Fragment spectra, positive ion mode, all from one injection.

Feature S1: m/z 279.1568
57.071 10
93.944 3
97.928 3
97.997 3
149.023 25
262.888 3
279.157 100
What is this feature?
Best ion formula, uncertain: C14H24NaO4+. RT = 359 s

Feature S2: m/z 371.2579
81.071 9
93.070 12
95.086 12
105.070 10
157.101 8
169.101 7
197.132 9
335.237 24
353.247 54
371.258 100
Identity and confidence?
Likely formula C24H38O5 ([M+H-2H2O]+, ion C24H35O3+). Class: Steroids and steroid derivatives. (p = 0.87). RT = 398 s.
Chance of each structure for C24H38O5 [M+H-2H2O]+: CC(CCC(=O)O)C1CCC2C3=C(CC(O)C21C)C1(C)CCC(O)CC1CC3O (0.10); none of these (0.90)
Peak assignments: m/z 371.258 C24H35O3+ (precursor); m/z 353.247 C24H33O2+ (H2O lost); m/z 197.132 C15H17+; m/z 169.101 C13H13+; m/z 157.101 C12H13+; m/z 105.070 C8H9+; m/z 95.086 C7H11+; m/z 93.070 C7H9+; m/z 81.071 C6H9+

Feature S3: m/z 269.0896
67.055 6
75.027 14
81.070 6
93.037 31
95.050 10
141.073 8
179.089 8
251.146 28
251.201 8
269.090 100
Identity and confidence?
Ion formula C13H14N2NaO3+; adduct and structure open. Another ion of the same compound would help confirm this. RT = 324 s

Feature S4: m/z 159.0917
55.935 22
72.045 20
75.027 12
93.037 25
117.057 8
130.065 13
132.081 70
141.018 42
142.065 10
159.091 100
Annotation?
Ion formula C10H11N2+; adduct and structure open. A better scan would help confirm this. RT = 324 s

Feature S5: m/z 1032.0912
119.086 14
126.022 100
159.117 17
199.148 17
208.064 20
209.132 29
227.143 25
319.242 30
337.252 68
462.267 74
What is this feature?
No formula scored well. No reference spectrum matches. RT = 371 s

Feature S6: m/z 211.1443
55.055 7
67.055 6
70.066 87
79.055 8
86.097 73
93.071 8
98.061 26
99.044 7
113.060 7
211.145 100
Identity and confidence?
[M+H]+ of C11H18N2O2; a weak lead is Cyclo(proline-leucine), CC(C)CC1NC(=O)C2CCCN2C1=O or something close to it. Class: Carboxylic acids and derivatives. (p = 0.62). RT = 316 s.
Chance of each structure for C11H18N2O2 [M+H]+: Cyclo(proline-leucine), CC(C)CC1NC(=O)C2CCCN2C1=O (0.44); none of these (0.56)
Peak assignments: m/z 211.145 C11H19N2O2+ (precursor); m/z 113.060 C6H9O2+ (C5H10N2 lost); m/z 99.044 C5H7O2+; m/z 98.061 C5H8NO+; m/z 93.071 C7H9+; m/z 86.097 C5H12N+; m/z 79.055 C6H7+; m/z 70.066 C4H8N+; m/z 67.055 C5H7+; m/z 55.055 C4H7+

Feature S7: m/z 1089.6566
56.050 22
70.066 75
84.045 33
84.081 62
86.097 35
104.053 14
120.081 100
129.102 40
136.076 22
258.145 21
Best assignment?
No formula scored well. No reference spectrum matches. RT = 353 s

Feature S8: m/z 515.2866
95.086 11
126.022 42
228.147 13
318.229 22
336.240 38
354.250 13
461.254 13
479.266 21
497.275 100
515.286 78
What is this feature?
Ion formula C26H44NO7S+; adduct and structure open. What was isolated is the M+1 isotope of that ion. RT = 347 s

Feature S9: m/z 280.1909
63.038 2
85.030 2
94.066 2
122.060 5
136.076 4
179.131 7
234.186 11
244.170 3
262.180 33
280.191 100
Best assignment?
Likely formula C16H25NO3 ([M+H]+, ion C16H26NO3+). RT = 319 s

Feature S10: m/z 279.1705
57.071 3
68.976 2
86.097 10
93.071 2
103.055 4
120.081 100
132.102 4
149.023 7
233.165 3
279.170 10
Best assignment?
[M+H]+ of C15H22N2O3; a weak lead is H-Phe-Leu-OH, CC(C)CC(NC(=O)C(N)Cc1ccccc1)C(=O)O or something close to it. Class: Carboxylic acids and derivatives. (p = 0.54). RT = 313 s.
Peak assignments: m/z 279.170 C15H23N2O3+ (precursor); m/z 149.023 C8H5O3+; m/z 120.081 C8H10N+; m/z 86.097 C5H12N+

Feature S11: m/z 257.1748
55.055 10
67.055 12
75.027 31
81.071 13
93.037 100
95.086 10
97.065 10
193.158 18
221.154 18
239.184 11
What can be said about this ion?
Best ion formula, uncertain: C14H25O4+. The call may need more than this one scan. Some main peaks are unassigned, so the spectrum may be mixed. RT = 350 s

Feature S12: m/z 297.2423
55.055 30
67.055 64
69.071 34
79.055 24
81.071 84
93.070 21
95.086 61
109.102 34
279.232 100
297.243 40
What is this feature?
Ion formula C18H33O3+; adduct and structure open. (p = 1.00). RT = 374 s.
Peak assignments: m/z 297.243 C18H33O3+ (precursor); m/z 109.102 C8H13+; m/z 95.086 C7H11+; m/z 93.070 C7H9+; m/z 81.071 C6H9+; m/z 79.055 C6H7+; m/z 69.071 C5H9+; m/z 67.055 C5H7+; m/z 55.055 C4H7+

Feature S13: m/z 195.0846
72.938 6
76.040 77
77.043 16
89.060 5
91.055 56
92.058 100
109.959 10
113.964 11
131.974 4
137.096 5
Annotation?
No formula scored well. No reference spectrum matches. RT = 309 s

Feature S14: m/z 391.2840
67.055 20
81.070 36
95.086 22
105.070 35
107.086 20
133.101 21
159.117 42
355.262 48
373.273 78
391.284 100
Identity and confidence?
Likely formula C24H38O4 ([M+H]+, ion C24H39O4+). Class: Steroids and steroid derivatives. (p = 0.78). RT = 346 s.
Chance of each structure for C24H38O4 [M+H]+: CC(CCC(=O)O)C1CCC2C3CC(=O)C4CC(O)CCC4(C)C3CCC12C (0.09); 3beta,7beta-Dihydroxychol-5-en-24-oic Acid, CC(CCC(=O)O)C1CCC2C3C(O)C=C4CC(O)CCC4(C)C3CCC12C (0.05); none of these (0.86)
Peak assignments: m/z 391.284 C24H39O4+ (precursor); m/z 373.273 C24H37O3+ (H2O lost); m/z 159.117 C12H15+; m/z 133.101 C10H13+; m/z 107.086 C8H11+; m/z 105.070 C8H9+; m/z 95.086 C7H11+; m/z 81.070 C6H9+; m/z 67.055 C5H7+

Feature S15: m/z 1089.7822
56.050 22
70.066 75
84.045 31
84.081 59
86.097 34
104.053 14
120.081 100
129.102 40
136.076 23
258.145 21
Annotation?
No formula scored well. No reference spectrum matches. RT = 353 s

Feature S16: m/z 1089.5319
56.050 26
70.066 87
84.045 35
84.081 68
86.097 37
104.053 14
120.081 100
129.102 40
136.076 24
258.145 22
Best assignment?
No formula scored well. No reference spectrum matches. RT = 353 s

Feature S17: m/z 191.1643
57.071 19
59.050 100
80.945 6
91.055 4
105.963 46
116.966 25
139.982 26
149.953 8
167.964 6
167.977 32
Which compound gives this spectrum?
Likely formula C10H22O3 ([M+H]+, ion C10H23O3+). Some main peaks are unassigned, so the spectrum may be mixed. RT = 396 s

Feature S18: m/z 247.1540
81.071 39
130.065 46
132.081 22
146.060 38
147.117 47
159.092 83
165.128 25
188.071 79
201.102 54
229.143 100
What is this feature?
Best ion formula, uncertain: C12H23O5+. Some main peaks are unassigned, so the spectrum may be mixed. RT = 327 s

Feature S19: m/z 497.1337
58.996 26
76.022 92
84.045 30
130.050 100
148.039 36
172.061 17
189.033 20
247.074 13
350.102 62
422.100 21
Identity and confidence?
Likely formula C20H24N4O9S ([M+H]+, ion C20H25N4O9S+). Class: Carboxylic acids and derivatives. (p = 0.77). RT = 301 s.
Peak assignments: m/z 247.074 C15H9N3O+•; m/z 172.061 C7H10NO4+; m/z 148.039 C8H6NO2+; m/z 130.050 C5H8NO3+; m/z 84.045 C4H6NO+; m/z 76.022 C2H6NS+; m/z 58.996 C2H3S+

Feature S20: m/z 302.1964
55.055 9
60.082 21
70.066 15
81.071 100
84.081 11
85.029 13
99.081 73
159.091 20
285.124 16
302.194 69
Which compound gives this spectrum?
Ranked ion formulas (unconfirmed): C15H28NO5+ (73% of fragment height). The first would be C15H27NO5 as [M+H]+. Assuming C15H28NO5+: assigned ions: 99.081 C6H11O+, 85.029 C4H5O2+, 84.081 C5H10N+, 81.071 C6H9+, 70.066 C4H8N+, 60.082 C3H10N+, 55.055 C4H7+. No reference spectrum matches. RT = 296 s

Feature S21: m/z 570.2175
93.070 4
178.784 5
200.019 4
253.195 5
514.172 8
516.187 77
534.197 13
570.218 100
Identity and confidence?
Mass differences fit 3 H2O to 516.187. Ranked ion formulas (unconfirmed): C26H36NO13+ (82% of fragment height). Assuming C26H36NO13+: peaks explained: 534.197 C26H32NO11+, 516.187 C26H30NO10+, 253.195 C19H25+, 200.019 C7H6NO6+, 93.070 C7H9+. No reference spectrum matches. RT = 369 s

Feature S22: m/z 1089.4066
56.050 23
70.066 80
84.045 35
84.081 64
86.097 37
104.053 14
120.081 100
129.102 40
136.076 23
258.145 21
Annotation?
No formula scored well. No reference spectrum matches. RT = 353 s

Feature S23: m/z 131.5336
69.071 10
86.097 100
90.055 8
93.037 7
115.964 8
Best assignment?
No formula scored well. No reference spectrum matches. RT = 368 s

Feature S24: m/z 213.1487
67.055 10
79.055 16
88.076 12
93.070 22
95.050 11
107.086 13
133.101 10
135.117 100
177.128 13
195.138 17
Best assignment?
Tentatively Dihydrojasmonic Acid, CCCCCC1C(=O)CCC1CC(=O)O (C12H20O3, [M+H]+). (p = 0.57). RT = 303 s.
Chance of each structure for C12H20O3 [M+H]+: Dihydrojasmonic Acid, CCCCCC1C(=O)CCC1CC(=O)O (0.57); CCC=CCC1CCC(O)C1CC(=O)O (0.03); none of these (0.40)
Peak assignments: m/z 195.138 C12H19O2+ (H2O lost); m/z 177.128 C12H17O+ (2 H2O lost); m/z 135.117 C10H15+ (C2H6O3 lost); m/z 133.101 C10H13+ (C2H8O3 lost); m/z 107.086 C8H11+; m/z 95.050 C6H7O+; m/z 93.070 C7H9+; m/z 79.055 C6H7+; m/z 67.055 C5H7+

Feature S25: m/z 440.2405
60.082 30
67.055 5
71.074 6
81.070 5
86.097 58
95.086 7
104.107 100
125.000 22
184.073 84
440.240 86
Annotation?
Tentatively the lipid PC 11:0 (C19H38NO8P, [M+H]+). (p = 0.95). RT = 328 s.
Peak assignments: m/z 440.240 C19H39NO8P+ (precursor); m/z 184.073 C5H15NO4P+; m/z 125.000 C2H6O4P+; m/z 104.107 C5H14NO+; m/z 95.086 C7H11+; m/z 86.097 C5H12N+; m/z 81.070 C6H9+; m/z 67.055 C5H7+; m/z 60.082 C3H10N+

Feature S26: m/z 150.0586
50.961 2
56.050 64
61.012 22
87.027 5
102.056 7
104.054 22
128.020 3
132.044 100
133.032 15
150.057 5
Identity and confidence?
Ion formula C5H12NO2S+; adduct and structure open. Class: Carboxylic acids and derivatives. May be an in-source fragment. (p = 1.00). RT = 287 s.
Peak assignments: m/z 133.032 C5H9O2S+ (NH3 lost); m/z 104.054 C4H10NS+ (CH2O2 lost); m/z 102.056 C4H8NO2+ (CH4S lost); m/z 87.027 C4H7S+ (CH5NO2 lost); m/z 61.012 C2H5S+ (C3H7NO2 lost); m/z 56.050 C3H6N+ (C2H6O2S lost)

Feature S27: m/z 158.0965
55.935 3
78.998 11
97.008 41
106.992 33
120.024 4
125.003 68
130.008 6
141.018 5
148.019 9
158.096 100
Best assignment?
Best ion formula, uncertain: C11H12N+. May be an in-source fragment. Some main peaks are unassigned, so the spectrum may be mixed. RT = 348 s

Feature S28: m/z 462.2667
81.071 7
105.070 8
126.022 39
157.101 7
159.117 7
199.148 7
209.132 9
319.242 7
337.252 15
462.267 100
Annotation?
Best ion formula, uncertain: C26H40NO4S+. (p = 0.64). RT = 368 s.
Peak assignments: m/z 462.267 C26H40NO4S+ (precursor); m/z 319.242 C24H31+; m/z 209.132 C16H17+; m/z 199.148 C15H19+; m/z 159.117 C12H15+; m/z 157.101 C12H13+; m/z 126.022 C2H8NO3S+; m/z 105.070 C8H9+; m/z 81.071 C6H9+

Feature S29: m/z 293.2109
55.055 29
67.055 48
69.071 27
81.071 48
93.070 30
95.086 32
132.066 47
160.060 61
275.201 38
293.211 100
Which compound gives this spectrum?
Ion formula C18H29O3+; adduct and structure open. Another ion of the same compound would help confirm this. (p = 0.98). RT = 368 s.
Peak assignments: m/z 293.211 C18H29O3+ (precursor); m/z 275.201 C18H27O2+ (H2O lost); m/z 95.086 C7H11+; m/z 93.070 C7H9+; m/z 81.071 C6H9+; m/z 69.071 C5H9+; m/z 67.055 C5H7+; m/z 55.055 C4H7+

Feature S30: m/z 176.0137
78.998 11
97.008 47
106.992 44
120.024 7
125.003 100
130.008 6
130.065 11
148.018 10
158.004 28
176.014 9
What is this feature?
Mass differences fit H2O to 158.004. No formula scored well. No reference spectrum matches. RT = 318 s

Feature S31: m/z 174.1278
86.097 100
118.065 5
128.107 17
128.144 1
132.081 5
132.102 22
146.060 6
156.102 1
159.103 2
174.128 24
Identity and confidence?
Ion formula C12H16N+; adduct and structure open. A better scan would help confirm this. (p = 0.98). RT = 312 s.
Chance of each structure for C12H15N [M+H]+: 2,2,4-Trimethyl-1,2-dihydroquinoline, CC1=CC(C)(C)Nc2ccccc21 (0.17); none of these (0.83)
Peak assignments: m/z 174.128 C12H16N+ (precursor); m/z 132.081 C9H10N+ (C3H6 lost); m/z 118.065 C8H8N+ (C4H8 lost); m/z 86.097 C5H12N+ (C7H4 lost)

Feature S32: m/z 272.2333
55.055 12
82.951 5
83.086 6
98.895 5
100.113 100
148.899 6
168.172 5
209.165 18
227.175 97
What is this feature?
No formula scored well. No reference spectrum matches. RT = 285 s

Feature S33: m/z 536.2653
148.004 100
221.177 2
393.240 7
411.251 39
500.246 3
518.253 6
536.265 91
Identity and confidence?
[M+Na]+ of C26H43NO7S; probably CC(CCC(=O)NCCS(=O)(=O)O)C1CCC2C3C(O)CC4CC(=O)CCC4(C)C3CC(O)C12C or a near isomer. Class: Steroids and steroid derivatives. (p = 0.80). RT = 349 s.
Chance of each structure for C26H43NO7S [M+Na]+: CC(CCC(=O)NCCS(=O)(=O)O)C1CCC2C3C(O)CC4CC(=O)CCC4(C)C3CC(O)C12C (0.29); none of these (0.71)
Peak assignments: m/z 536.265 C26H43NNaO7S+ (precursor); m/z 411.251 C24H36NaO4+

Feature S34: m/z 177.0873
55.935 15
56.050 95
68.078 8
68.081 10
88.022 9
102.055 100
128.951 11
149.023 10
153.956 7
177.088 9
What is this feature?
Tentatively Ethylenediaminediacetic acid, O=C(O)CNCCNCC(=O)O (C6H12N2O4, [M+H]+). Class: Carboxylic acids and derivatives. A better scan would help confirm this. (p = 0.61). RT = 295 s.
Chance of each structure for C6H12N2O4 [M+H]+: Ethylenediaminediacetic acid, O=C(O)CNCCNCC(=O)O (0.61); 2-[2-aminoethyl(carboxymethyl)amino]acetic acid, NCCN(CC(=O)O)CC(=O)O (0.09); none of these (0.30)
Peak assignments: m/z 177.088 C6H13N2O4+ (precursor); m/z 102.055 C4H8NO2+ (C2H5NO2 lost); m/z 56.050 C3H6N+

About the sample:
Species: Mus musculus domesticus
Mass spectrometer: Q Exactive
Material: serum
Project: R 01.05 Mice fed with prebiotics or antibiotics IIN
Keywords: Mice serum, antibiotics, prebiotics
Accession: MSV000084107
